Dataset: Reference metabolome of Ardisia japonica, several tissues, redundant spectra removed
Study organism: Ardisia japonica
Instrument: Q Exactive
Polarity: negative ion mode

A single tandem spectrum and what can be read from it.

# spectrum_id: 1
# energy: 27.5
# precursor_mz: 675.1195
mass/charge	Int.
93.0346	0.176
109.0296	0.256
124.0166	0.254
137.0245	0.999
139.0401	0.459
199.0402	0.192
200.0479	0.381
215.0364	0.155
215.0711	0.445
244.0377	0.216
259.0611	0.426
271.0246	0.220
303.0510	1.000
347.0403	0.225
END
Ranked ion formulas (unconfirmed): C30H27O18- (score 0.90, explains 96%). Top candidate: [M-H]- of C30H28O18. If C30H27O18-: main product ions: 347.0403 C16H11O9-, 303.0510 C15H11O7-, 259.0611 C14H11O5-, 215.0711 C13H11O3-, 199.0402 C12H7O3-, 139.0401 C7H7O3-, 137.0245 C7H5O3-, 109.0296 C6H5O2-, 93.0346 C6H5O-.
